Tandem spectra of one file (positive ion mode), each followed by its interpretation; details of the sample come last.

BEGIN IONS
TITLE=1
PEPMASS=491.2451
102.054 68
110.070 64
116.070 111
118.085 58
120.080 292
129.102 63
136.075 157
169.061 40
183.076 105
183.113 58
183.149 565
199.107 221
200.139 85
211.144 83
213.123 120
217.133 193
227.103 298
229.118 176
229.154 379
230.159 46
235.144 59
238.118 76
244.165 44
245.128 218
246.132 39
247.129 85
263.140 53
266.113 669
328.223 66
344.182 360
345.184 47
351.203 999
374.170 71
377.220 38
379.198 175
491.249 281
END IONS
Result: C24H35N4O7+; most likely C24H34N4O7 as [M+H]+. No structure assigned. A better scan would help confirm this. RT 4.9 min.
Assigned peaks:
m/z 491.249 precursor
m/z 374.170 C19H24N3O5+
m/z 244.165 C11H22N3O3+
m/z 238.118 C11H16N3O3+
m/z 235.144 C13H19N2O2+
m/z 229.118 C10H17N2O4+
m/z 217.133 C13H17N2O+
m/z 213.123 C10H17N2O3+
m/z 211.144 C11H19N2O2+
m/z 200.139 C9H18N3O2+
m/z 199.107 C9H15N2O3+
m/z 183.113 C9H15N2O2+
m/z 183.076 C8H11N2O3+
m/z 136.075 C8H10NO+
m/z 118.085 C5H12NO2+
m/z 116.070 C5H10NO2+
m/z 110.070 C5H8N3+
m/z 102.054 C4H8NO2+

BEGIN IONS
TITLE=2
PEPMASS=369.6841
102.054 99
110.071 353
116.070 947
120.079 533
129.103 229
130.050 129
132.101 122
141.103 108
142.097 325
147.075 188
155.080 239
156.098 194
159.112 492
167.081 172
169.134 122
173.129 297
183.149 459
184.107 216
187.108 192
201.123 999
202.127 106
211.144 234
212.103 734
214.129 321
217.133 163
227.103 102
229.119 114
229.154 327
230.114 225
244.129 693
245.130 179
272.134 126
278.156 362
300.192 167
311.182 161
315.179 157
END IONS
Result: Small ions: 116.070 C5H10NO2+, 102.054 C4H8NO2+. RT 5.0 min.

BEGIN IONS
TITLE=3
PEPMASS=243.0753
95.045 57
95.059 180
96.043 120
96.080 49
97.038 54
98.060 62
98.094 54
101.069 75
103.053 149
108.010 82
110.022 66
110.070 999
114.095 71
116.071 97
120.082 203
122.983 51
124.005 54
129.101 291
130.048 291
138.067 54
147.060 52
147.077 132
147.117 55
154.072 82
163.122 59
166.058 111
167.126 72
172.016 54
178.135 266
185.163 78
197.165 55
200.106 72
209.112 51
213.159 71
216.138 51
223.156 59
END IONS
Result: Small ions: 116.071 C5H10NO2+, 101.069 C4H9N2O+, 98.094 C6H12N+. RT 4.5 min.

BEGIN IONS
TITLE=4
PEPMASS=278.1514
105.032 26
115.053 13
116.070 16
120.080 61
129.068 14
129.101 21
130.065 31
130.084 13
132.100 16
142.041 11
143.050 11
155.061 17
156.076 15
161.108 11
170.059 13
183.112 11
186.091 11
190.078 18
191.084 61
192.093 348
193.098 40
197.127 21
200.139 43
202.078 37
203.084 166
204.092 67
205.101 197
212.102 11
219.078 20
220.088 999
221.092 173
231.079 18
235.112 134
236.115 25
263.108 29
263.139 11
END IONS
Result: Reads as calcium adduct ion (CaC15H26O2+). RT 5.0 min.

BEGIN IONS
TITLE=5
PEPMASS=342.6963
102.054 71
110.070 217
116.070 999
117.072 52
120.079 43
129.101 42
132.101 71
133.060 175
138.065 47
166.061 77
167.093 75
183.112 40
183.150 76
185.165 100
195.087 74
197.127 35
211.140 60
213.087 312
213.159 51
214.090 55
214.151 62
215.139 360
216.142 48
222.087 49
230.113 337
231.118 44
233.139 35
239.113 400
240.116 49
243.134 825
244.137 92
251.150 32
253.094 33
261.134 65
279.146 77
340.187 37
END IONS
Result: Small ions: 116.070 C5H10NO2+, 102.054 C4H8NO2+. RT 4.9 min.

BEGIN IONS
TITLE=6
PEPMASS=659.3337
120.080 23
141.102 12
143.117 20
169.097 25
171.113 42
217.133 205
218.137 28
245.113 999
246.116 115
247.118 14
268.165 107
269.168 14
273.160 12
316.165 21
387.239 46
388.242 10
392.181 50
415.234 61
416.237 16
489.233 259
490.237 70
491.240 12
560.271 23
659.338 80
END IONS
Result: Likely CC(NC(=O)C(N)C(C)C)C(=O)N1CCCC1C(=O)NC(Cc1ccccc1)C(=O)N1CCCC1C(=O)NC(CCC(=O)O)C(=O)O or a close isomer (C32H46N6O9, [M+H]+). RT 4.8 min.
Assigned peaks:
m/z 659.338 precursor
m/z 217.133 C13H17N2O+
m/z 171.113 C8H15N2O2+
Candidates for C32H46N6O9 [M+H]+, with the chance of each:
CC(NC(=O)C(N)C(C)C)C(=O)N1CCCC1C(=O)NC(Cc1ccccc1)C(=O)N1CCCC1C(=O)NC(CCC(=O)O)C(=O)O: 0.80
none of these: 0.20

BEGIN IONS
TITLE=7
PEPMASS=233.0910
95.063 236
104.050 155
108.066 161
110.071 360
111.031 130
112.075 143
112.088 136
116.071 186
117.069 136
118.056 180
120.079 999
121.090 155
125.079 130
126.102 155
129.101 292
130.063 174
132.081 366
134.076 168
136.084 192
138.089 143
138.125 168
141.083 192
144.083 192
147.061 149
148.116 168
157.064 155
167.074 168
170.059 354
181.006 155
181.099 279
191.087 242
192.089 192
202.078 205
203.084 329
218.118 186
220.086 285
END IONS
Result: Neutral losses: C5H7NO3 to 104.050. Small ions: 116.071 C5H10NO2+. Ranked ion formulas (unconfirmed): C12H13N2O3+ (45% of fragment height). RT 4.6 min.

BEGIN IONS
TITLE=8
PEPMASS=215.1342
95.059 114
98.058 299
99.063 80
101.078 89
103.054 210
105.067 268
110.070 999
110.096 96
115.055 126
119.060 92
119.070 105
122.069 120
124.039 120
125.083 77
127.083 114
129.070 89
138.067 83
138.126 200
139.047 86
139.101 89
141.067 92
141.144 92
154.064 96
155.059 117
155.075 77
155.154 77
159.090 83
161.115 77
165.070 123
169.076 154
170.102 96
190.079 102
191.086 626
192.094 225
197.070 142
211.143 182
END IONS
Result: Small ions: 155.154 C9H19N2+, 110.096 C7H12N+. RT 4.7 min.

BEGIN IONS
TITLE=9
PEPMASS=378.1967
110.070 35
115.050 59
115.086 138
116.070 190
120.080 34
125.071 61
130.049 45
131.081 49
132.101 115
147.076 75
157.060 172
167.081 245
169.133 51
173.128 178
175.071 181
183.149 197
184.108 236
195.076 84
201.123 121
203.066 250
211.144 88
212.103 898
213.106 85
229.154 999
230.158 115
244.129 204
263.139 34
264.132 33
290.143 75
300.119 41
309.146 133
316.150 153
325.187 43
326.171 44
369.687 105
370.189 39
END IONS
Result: Ion formula probably C19H28N3O5+. A better scan would help confirm this. RT 4.9 min.
Assigned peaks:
m/z 326.171 C15H24N3O5+ loss of C4H4
m/z 316.150 C18H22NO4+ loss of CH6N2O
m/z 300.119 C17H18NO4+ loss of C2H10N2O
m/z 212.103 C9H14N3O3+
m/z 211.144 C11H19N2O2+
m/z 203.066 C7H11N2O5+
m/z 201.123 C9H17N2O3+
m/z 195.076 C9H11N2O3+
m/z 175.071 C6H11N2O4+
m/z 173.128 C8H17N2O2+
m/z 169.133 C9H17N2O+
m/z 167.081 C8H11N2O2+
m/z 157.060 C6H9N2O3+
m/z 147.076 C5H11N2O3+
m/z 132.101 C6H14NO2+
m/z 131.081 C5H11N2O2+
m/z 130.049 C5H8NO3+
m/z 125.071 C6H9N2O+
m/z 116.070 C5H10NO2+
m/z 115.086 C5H11N2O+
m/z 115.050 C4H7N2O2+

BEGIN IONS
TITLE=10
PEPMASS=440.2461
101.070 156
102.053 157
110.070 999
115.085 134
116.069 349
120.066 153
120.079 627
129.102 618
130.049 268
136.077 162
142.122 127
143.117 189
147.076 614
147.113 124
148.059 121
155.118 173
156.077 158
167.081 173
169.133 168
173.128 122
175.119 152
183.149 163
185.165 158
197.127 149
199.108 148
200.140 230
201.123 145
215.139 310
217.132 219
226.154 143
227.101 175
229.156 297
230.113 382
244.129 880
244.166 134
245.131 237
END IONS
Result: C20H34N5O6+; most likely C20H33N5O6 as [M+H]+. No structure assigned. RT 4.6 min.
Assigned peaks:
m/z 230.113 C9H16N3O4+
m/z 227.101 C10H15N2O4+
m/z 226.154 C11H20N3O2+
m/z 217.132 C13H17N2O+
m/z 201.123 C9H17N2O3+
m/z 199.108 C9H15N2O3+
m/z 197.127 C10H17N2O2+
m/z 185.165 C10H21N2O+
m/z 175.119 C6H15N4O2+
m/z 173.128 C8H17N2O2+
m/z 169.133 C9H17N2O+
m/z 167.081 C8H11N2O2+
m/z 155.118 C8H15N2O+
m/z 147.113 C6H15N2O2+
m/z 147.076 C5H11N2O3+
m/z 143.117 C7H15N2O+
m/z 142.122 C8H16NO+
m/z 136.077 C8H10NO+
m/z 130.049 C5H8NO3+
m/z 116.069 C5H10NO2+
m/z 115.085 C5H11N2O+
m/z 110.070 C5H8N3+
m/z 102.053 C4H8NO2+
m/z 101.070 C4H9N2O+
Candidates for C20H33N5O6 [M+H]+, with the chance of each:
CC(C)C(NC(=O)C1CCCN1)C(=O)N1CCCC1C(=O)NC(CCC(N)=O)C(=O)O (in silico): 0.21
none of these: 0.79

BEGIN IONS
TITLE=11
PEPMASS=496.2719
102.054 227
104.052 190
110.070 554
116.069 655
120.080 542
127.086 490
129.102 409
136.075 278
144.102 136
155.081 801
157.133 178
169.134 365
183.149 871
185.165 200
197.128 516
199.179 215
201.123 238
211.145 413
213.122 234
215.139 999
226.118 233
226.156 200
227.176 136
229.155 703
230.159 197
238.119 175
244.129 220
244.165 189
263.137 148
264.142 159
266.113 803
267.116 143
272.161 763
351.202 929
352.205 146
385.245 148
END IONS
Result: C23H38N5O7+; most likely C23H37N5O7 as [M+H]+. No structure assigned. A better scan would help confirm this. RT 5.0 min.
Assigned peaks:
m/z 385.245 C18H33N4O5+
m/z 263.137 C14H19N2O3+
m/z 244.165 C11H22N3O3+
m/z 226.118 C10H16N3O3+
m/z 213.122 C10H17N2O3+
m/z 201.123 C9H17N2O3+
m/z 199.179 C11H23N2O+
m/z 197.128 C10H17N2O2+
m/z 185.165 C10H21N2O+
m/z 169.134 C9H17N2O+
m/z 157.133 C8H17N2O+
m/z 155.081 C7H11N2O2+
m/z 144.102 C7H14NO2+
m/z 136.075 C8H10NO+
m/z 127.086 C6H11N2O+
m/z 116.069 C5H10NO2+
m/z 110.070 C5H8N3+
m/z 102.054 C4H8NO2+
Candidates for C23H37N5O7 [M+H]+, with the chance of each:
CCC(C)C(NC(=O)C1CCCN1C(=O)CNC(=O)C1CCC(=O)N1)C(=O)NC(C(=O)O)C(C)C (in silico): 0.13
CC(C)CC(NC(=O)C1CCCN1C(=O)CNC(=O)C1CCC(=O)N1)C(=O)NC(C(=O)O)C(C)C (in silico): 0.03
none of these: 0.84

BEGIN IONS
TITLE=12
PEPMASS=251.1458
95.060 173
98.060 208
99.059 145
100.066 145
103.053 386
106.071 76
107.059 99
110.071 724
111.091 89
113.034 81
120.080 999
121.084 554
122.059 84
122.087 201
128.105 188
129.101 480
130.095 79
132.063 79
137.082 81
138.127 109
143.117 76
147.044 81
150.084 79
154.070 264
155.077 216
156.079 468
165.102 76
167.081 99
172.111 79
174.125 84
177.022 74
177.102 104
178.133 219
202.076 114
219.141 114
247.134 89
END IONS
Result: Small ions: 130.095 C5H12N3O+, 121.084 C5H13O3+. RT 4.8 min.

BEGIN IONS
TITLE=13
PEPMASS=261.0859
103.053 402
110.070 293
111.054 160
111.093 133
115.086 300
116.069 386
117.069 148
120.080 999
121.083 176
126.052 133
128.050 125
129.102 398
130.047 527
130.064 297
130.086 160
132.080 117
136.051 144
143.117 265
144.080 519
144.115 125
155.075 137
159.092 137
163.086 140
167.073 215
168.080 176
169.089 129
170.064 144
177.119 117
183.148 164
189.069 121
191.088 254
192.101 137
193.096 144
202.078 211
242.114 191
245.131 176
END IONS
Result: Small ions: 116.069 C5H10NO2+, 115.086 C5H11N2O+. RT 4.5 min.

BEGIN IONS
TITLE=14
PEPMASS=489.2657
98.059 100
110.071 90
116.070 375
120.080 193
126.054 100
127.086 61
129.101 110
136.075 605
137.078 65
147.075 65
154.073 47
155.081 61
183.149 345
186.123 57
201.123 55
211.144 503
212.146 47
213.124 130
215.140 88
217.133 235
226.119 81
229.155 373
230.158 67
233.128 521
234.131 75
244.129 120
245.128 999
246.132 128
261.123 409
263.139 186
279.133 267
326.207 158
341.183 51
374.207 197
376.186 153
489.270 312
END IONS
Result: Tentatively CC(C)CC(N)C(=O)N1CCCC1C(=O)NC(Cc1ccc(O)cc1)C(=O)N1CCCC1C(=O)O or a related isomer (C25H36N4O6, [M+H]+). Likely class: Polypeptides. RT 4.6 min.
Assigned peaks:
m/z 489.270 precursor
m/z 374.207 C20H28N3O4+
m/z 233.128 C13H17N2O2+
m/z 217.133 C13H17N2O+
m/z 213.124 C10H17N2O3+
m/z 211.144 C11H19N2O2+
m/z 201.123 C9H17N2O3+
m/z 186.123 C8H16N3O2+
m/z 155.081 C7H11N2O2+
m/z 147.075 C5H11N2O3+
m/z 136.075 C8H10NO+
m/z 127.086 C6H11N2O+
m/z 126.054 C6H8NO2+
m/z 116.070 C5H10NO2+
m/z 110.071 C5H8N3+
m/z 98.059 C5H8NO+
Candidates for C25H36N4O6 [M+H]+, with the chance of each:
CC(C)CC(N)C(=O)N1CCCC1C(=O)NC(Cc1ccc(O)cc1)C(=O)N1CCCC1C(=O)O: 0.18
CCC(C)C(N)C(=O)N1CCCC1C(=O)NC(Cc1ccc(O)cc1)C(=O)N1CCCC1C(=O)O (in silico): 0.04
none of these: 0.78

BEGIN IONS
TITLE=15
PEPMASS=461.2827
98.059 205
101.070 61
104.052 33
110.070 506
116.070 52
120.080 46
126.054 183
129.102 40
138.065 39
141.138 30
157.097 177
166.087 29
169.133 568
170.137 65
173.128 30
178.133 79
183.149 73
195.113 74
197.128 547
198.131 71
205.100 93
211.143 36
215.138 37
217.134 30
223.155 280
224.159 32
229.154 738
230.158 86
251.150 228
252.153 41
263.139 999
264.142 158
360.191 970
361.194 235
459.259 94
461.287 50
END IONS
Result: Small ions: 116.070 C5H10NO2+, 101.070 C4H9N2O+. RT 4.8 min.

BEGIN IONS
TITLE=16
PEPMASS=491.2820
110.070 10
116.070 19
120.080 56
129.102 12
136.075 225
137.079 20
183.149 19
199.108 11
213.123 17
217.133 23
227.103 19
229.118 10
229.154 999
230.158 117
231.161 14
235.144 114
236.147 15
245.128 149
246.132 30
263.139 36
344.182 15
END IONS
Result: Tentatively tyrosyl-l-valyl-l-prolyl-l-leucine, CC(C)CC(NC(=O)C1CCCN1C(=O)C(NC(=O)C(N)Cc1ccc(O)cc1)C(C)C)C(=O)O or a related isomer (C25H38N4O6, [M+H]+). RT 4.8 min.
Assigned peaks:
m/z 235.144 C13H19N2O2+
m/z 136.075 C8H10NO+
Candidates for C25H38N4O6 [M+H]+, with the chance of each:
tyrosyl-l-valyl-l-prolyl-l-leucine, CC(C)CC(NC(=O)C1CCCN1C(=O)C(NC(=O)C(N)Cc1ccc(O)cc1)C(C)C)C(=O)O: 0.42
CCC(C)C(NC(=O)C1CCCN1C(=O)C(NC(=O)C(N)Cc1ccc(O)cc1)C(C)C)C(=O)O (in silico): 0.09
none of these: 0.49

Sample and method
Organism or sample type: Photorhabdus or Xenorhabdus
MS platform: impact
Preparation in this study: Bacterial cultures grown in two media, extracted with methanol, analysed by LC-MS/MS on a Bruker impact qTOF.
Material: bacterial culture extract
Method: Bruker impact qTOF LC-MS/MS
Extract: methanol
Dataset: PhotoXeno Thai screen
